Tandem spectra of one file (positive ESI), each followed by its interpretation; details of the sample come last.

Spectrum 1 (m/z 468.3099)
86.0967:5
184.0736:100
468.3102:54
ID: The ion is C22H47NO7P+. Class: Glycerophospholipids. This scan alone may not settle the call. It comes off at 394 s.
Fragment ions: 468.3102 = C22H47NO7P+ precursor; 184.0736 = C5H15NO4P+; 86.0967 = C5H12N+

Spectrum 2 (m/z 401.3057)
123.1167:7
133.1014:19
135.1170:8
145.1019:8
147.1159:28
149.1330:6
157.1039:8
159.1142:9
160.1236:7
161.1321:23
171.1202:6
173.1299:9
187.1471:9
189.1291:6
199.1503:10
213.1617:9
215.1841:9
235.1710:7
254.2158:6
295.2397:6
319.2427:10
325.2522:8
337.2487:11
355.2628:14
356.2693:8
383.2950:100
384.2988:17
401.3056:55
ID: The ion is C26H41O3+. This scan alone may not settle the call. It comes off at 395 s.
Possible structures for C26H40O3 [M+H]+ (probability): COC(=O)C=CCC(C)C1CCC2C3CC=C4CC(O)CCC4(C)C3CCC12C: 0.04; CC(=O)C12CCCCC1CC1C3CC(C)C4(O)CC(=O)CCC4(C)C3CCC12C: 0.03; CC(CCC(=O)O)C1CCC2C3CC=C4C(C)(C)C(=O)CCC4(C)C3CCC12C: 0.03; not listed: 0.90
Fragment ions: 401.3056 = C26H41O3+ precursor; 383.2950 = C26H39O2+ (H2O lost); 319.2427 = C24H31+ (C2H10O3 lost); 235.1710 = C15H23O2+; 149.1330 = C11H17+; 145.1019 = C11H13+; 135.1170 = C10H15+; 133.1014 = C10H13+; 123.1167 = C9H15+

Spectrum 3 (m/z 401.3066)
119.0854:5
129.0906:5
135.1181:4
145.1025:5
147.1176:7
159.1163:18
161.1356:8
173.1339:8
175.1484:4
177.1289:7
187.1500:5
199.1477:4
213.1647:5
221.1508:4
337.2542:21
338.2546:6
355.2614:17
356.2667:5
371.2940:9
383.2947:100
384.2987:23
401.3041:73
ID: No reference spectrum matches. Ranked ion formulas (unconfirmed): C26H41O3+ (38% of fragment height). If C26H41O3+: fragment formulas: 383.2947 C26H39O2+, 337.2542 C24H33O+, 213.1647 C16H21+, 177.1289 C12H17O+, 175.1484 C13H19+, 173.1339 C13H17+, 147.1176 C11H15+, 145.1025 C11H13+, 135.1181 C10H15+, 129.0906 C7H13O2+, 119.0854 C9H11+. It comes off at 396 s.

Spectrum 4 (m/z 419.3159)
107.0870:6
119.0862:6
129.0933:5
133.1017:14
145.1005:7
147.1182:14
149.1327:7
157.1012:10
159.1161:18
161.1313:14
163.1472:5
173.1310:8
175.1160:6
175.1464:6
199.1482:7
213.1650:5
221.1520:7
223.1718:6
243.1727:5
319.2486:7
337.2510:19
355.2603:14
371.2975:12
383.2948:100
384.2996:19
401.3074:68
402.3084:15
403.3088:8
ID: The ion is C26H43O4+. This scan alone may not settle the call. It comes off at 396 s.
Possible structures for C26H42O4 [M+H]+ (probability): CCC1C(=O)C2C3CCC(C(C)CCC(=O)O)C3(C)CCC2C2(C)CCC(O)CC12: 0.07; CC=C1C(O)C2C(CCC3(C)C(C(C)CCC(=O)O)CCC23)C2(C)CCC(O)CC12: 0.07; C=C(C)C1CCC2C(CCC3(C)C(C(C)CCC(=O)O)CCC23)C1(C)CCC(=O)O: 0.05; not listed: 0.81
Fragment ions: 401.3074 = C26H41O3+ (H2O lost); 383.2948 = C26H39O2+ (2 H2O lost); 213.1650 = C16H21+; 199.1482 = C15H19+; 157.1012 = C12H13+; 149.1327 = C11H17+; 147.1182 = C11H15+; 133.1017 = C10H13+; 119.0862 = C9H11+

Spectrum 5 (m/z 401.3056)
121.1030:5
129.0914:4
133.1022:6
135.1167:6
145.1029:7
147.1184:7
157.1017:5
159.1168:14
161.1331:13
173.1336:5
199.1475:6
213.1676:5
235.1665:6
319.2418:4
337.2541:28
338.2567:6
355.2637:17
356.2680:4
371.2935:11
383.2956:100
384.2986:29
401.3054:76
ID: Tentatively CCOC(=O)CCC(C)C1CCC2C3C(O)C(O)C4CC(O)CCC4(C)C3CCC12C or a related isomer (C26H44O5, [M+H-2H2O]+). It comes off at 397 s.
Possible structures for C26H44O5 [M+H-2H2O]+ (probability): CCOC(=O)CCC(C)C1CCC2C3C(O)C(O)C4CC(O)CCC4(C)C3CCC12C: 0.40; not listed: 0.60
Fragment ions: 401.3054 = C26H41O3+ precursor; 383.2956 = C26H39O2+ (H2O lost); 355.2637 = C24H35O2+ (C2H6O lost); 337.2541 = C24H33O+ (C2H8O2 lost); 173.1336 = C13H17+; 161.1331 = C12H17+; 159.1168 = C12H15+; 157.1017 = C12H13+; 135.1167 = C10H15+; 133.1022 = C10H13+; 129.0914 = C7H13O2+

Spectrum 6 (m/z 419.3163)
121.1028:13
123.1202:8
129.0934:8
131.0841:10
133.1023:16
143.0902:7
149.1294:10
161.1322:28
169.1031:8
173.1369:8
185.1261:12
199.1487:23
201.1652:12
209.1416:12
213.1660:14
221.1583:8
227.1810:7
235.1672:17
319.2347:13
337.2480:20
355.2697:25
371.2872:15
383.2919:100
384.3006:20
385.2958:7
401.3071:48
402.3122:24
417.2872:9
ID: The ion is C26H43O4+. This scan alone may not settle the call. It comes off at 398 s.

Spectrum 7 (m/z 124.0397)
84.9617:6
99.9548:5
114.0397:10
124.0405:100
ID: Ion formula probably C6H6NO2+. It comes off at 398 s.

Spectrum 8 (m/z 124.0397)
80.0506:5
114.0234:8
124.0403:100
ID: The ion is C6H6NO2+. This scan alone may not settle the call. It comes off at 401 s.

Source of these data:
Source: Mus musculus
Acquired on: maXis
Run details: method: reverse phase C18, ESI positive, maXis Impact HD; treatment: high-fat diet; strain: C57Bl/6; extract: ethanol-water (9:1); material: feces; health: NASH, obesity, HCC; antibiotics: none; time: 11 months; genotype: wild type
Study: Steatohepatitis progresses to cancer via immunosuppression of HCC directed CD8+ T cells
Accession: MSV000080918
